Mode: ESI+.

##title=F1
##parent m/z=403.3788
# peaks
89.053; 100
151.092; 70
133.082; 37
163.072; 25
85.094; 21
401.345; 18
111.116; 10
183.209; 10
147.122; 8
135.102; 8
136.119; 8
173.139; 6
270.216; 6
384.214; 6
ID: Ion formula probably C24H51O4+. Some main peaks are unassigned, so the spectrum may be mixed. Retention time: 367 s.

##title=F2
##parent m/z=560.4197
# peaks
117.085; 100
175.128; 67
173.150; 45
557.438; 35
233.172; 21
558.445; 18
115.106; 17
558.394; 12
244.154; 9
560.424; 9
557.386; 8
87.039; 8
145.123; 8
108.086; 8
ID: No confident formula. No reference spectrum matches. Retention time: 368 s.

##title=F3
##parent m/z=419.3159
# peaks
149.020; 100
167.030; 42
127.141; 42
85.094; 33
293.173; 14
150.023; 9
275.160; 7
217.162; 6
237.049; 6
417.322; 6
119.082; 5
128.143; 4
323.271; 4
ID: Ion formula probably C26H43O4+. Some main peaks are unassigned, so the spectrum may be mixed. Retention time: 369 s.

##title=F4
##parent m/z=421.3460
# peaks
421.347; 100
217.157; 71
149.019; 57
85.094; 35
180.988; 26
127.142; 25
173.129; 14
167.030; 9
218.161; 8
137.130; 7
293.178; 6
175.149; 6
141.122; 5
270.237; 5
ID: Ion formula probably C30H45O+. A better scan would help confirm this. Retention time: 371 s.

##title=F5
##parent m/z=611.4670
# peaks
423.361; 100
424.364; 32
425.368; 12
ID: C39H63O5+; most likely C39H62O5 as [M+H]+. No structure assigned. Likely class: Prenol lipids. (p = 0.89). Retention time: 372 s.
Fragment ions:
- 423.361 C30H47O+

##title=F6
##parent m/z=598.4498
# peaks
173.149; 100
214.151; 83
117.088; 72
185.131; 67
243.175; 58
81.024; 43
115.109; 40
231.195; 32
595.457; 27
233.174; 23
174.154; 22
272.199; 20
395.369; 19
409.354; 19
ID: Ion formula probably C30H64NO10+. A better scan would help confirm this. Some main peaks are unassigned, so the spectrum may be mixed. Retention time: 377 s.

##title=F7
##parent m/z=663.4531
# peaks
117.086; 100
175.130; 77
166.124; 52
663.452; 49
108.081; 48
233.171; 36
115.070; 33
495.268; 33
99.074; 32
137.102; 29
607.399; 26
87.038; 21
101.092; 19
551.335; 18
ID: Composition C42H64O4P+; not identified further. A better scan would help confirm this. Some main peaks are unassigned, so the spectrum may be mixed. Retention time: 378 s.

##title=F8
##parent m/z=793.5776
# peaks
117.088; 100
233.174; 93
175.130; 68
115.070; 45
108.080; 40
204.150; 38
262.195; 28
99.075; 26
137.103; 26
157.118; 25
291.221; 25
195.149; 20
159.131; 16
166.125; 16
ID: Ion formula probably C44H83NaO8P+. Another ion of the same compound would help confirm this. Retention time: 379 s.

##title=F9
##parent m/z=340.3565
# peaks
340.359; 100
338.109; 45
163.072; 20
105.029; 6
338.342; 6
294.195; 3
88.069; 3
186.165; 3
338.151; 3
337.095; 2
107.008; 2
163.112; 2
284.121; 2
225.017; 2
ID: Ion formula probably C22H46NO+. A better scan would help confirm this. Retention time: 379 s.

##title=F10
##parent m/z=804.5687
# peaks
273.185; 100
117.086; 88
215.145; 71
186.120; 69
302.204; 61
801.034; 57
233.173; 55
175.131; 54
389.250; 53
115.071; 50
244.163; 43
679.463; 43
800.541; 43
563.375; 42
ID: Ion formula probably C45H79N3O7P+. Another ion of the same compound would help confirm this. (p = 0.55). Retention time: 381 s.
Fragment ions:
- 233.173 C12H25O4+
- 244.163 C11H22N3O3+
- 273.185 C18H25O2+
- 563.375 C28H56N2O7P+
- 679.463 C39H68O7P+

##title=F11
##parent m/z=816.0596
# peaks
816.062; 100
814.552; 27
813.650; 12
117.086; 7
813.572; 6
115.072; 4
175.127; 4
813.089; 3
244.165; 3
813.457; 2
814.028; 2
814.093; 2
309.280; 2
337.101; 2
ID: No confident formula. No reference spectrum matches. Retention time: 381 s.

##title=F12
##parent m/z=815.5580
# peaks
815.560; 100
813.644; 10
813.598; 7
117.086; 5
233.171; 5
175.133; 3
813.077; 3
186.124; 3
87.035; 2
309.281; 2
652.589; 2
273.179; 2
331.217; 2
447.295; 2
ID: Ion formula probably C46H81NaO8P+. Another ion of the same compound would help confirm this. Retention time: 382 s.

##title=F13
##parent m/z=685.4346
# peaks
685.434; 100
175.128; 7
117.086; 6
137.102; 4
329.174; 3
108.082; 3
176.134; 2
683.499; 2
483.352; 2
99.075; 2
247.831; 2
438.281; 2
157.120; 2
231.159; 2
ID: Composition C42H63NaO4P+; not identified further. Another ion of the same compound would help confirm this. Retention time: 382 s.

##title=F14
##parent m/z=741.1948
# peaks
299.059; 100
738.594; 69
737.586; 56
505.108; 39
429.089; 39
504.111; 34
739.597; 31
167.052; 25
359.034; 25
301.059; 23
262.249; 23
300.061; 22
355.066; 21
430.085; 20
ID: Likely siloxane background ion. A better scan would help confirm this. (p = 0.93). Retention time: 386 s.

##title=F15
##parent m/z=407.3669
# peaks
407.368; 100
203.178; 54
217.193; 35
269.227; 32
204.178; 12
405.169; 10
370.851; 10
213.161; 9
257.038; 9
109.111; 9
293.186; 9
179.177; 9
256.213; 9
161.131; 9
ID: Ion formula probably C30H47+. Retention time: 386 s.

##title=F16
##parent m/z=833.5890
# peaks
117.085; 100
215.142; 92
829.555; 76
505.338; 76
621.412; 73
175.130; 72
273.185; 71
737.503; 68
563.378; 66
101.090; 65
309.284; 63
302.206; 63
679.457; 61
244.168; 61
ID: Ion formula probably C48H83NO8P+. What was isolated is the M+1 isotope of that ion. Retention time: 390 s.

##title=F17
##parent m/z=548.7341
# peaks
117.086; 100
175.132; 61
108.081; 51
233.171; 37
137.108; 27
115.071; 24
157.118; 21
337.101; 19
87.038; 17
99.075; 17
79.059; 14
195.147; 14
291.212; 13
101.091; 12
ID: By mass alone: 137.108 C8H13N2+, 108.081 C7H10N+. No confident formula. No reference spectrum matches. Retention time: 394 s.

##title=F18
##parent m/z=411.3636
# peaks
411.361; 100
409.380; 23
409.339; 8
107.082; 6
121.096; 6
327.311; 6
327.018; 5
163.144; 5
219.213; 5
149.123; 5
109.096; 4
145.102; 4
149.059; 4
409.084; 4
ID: Ion formula probably C29H47O+. A better scan would help confirm this. Retention time: 394 s.

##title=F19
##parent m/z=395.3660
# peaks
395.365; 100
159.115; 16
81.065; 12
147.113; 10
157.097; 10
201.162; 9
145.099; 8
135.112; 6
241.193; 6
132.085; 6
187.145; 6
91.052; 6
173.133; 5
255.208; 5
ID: Ion formula probably C29H47+. Retention time: 401 s.

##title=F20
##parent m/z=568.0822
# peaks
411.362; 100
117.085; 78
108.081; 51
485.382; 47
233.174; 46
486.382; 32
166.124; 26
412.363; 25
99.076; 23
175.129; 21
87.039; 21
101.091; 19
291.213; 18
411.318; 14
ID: By mass alone: 108.081 C7H10N+. No confident formula. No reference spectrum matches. Retention time: 404 s.

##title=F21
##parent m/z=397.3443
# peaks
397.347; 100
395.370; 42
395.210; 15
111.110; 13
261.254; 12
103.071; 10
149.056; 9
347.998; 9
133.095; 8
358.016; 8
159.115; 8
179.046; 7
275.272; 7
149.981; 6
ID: Ion formula probably C28H45O+. A better scan would help confirm this. Retention time: 407 s.

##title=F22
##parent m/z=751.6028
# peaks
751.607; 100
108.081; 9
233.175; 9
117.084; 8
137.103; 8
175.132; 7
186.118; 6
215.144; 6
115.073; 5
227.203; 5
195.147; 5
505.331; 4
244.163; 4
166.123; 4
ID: By mass alone: 166.123 C10H16NO+, 108.081 C7H10N+. No confident formula. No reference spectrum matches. Retention time: 410 s.

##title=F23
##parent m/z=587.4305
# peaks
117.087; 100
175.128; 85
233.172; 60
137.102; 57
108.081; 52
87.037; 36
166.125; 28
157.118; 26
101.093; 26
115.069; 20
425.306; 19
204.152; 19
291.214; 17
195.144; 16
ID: By mass alone: 108.081 C7H10N+. No confident formula. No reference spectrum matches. Retention time: 414 s.

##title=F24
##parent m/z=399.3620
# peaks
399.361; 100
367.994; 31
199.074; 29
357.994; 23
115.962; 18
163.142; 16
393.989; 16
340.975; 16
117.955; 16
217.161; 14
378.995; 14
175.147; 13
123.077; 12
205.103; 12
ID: Ion formula probably C28H47O+. A better scan would help confirm this. Retention time: 418 s.

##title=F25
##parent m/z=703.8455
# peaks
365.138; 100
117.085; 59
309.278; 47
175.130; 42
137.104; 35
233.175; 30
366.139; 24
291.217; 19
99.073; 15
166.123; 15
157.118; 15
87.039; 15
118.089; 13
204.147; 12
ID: By mass alone: 166.123 C10H16NO+. No confident formula. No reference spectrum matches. Retention time: 423 s.

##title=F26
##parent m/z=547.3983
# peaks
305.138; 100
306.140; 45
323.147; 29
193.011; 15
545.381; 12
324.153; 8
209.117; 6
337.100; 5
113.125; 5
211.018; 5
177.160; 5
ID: C33H55O6+; most likely C33H54O6 as [M+H]+. No structure assigned. Likely class: Benzene and substituted derivatives. (p = 0.92). Retention time: 431 s.
Fragment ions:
- 193.011 C9H5O5+
- 209.117 C12H17O3+
- 305.138 C17H21O5+
- 323.147 C17H23O6+
Chance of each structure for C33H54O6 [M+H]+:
- Tris(2-ethylhexyl)trimellitate, CCCCC(CC)COC(=O)c1ccc(C(=O)OCC(CC)CCCC)c(C(=O)OCC(CC)CCCC)c1: 0.30
- trioctyl benzene-1,2,4-tricarboxylate, CCCCCCCCOC(=O)c1ccc(C(=O)OCCCCCCCC)c(C(=O)OCCCCCCCC)c1: 0.14
- tris(6-methylheptyl) benzene-1,2,4-tricarboxylate, CC(C)CCCCCOC(=O)c1ccc(C(=O)OCCCCCC(C)C)c(C(=O)OCCCCCC(C)C)c1: 0.09
- trioctan-2-yl benzene-1,2,4-tricarboxylate, CCCCCCC(C)OC(=O)c1ccc(C(=O)OC(C)CCCCCC)c(C(=O)OC(C)CCCCCC)c1: 0.04
- none of these: 0.43

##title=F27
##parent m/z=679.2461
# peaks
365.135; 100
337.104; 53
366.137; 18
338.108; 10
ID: No confident formula. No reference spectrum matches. Retention time: 435 s.

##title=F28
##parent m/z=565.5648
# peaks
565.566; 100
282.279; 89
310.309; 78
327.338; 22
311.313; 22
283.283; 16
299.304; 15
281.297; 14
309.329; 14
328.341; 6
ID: Likely N-[2-(hexadecanoylamino)ethyl]octadecanamide, CCCCCCCCCCCCCCCCCC(=O)NCCNC(=O)CCCCCCCCCCCCCCC or a close isomer (C36H72N2O2, [M+H]+). (p = 0.72). Retention time: 442 s.
Fragment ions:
- 282.279 C18H36NO+
- 299.304 C18H39N2O+
- 310.309 C20H40NO+
- 327.338 C20H43N2O+
- 565.566 C36H73N2O2+ precursor
Chance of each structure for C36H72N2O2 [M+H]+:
- N-[2-(hexadecanoylamino)ethyl]octadecanamide, CCCCCCCCCCCCCCCCCC(=O)NCCNC(=O)CCCCCCCCCCCCCCC: 0.72
- none of these: 0.28

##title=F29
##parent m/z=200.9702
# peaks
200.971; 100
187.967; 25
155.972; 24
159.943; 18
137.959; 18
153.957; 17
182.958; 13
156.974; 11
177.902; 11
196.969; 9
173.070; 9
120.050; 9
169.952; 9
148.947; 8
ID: Likely inorganic or metal-containing ion. A better scan would help confirm this. (p = 0.73). Retention time: 448 s.

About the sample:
Sample origin: Homo sapiens
Mass spectrometer: maXis
Material: skin
Clinical group: healthy
Dataset: DrugMetabolism
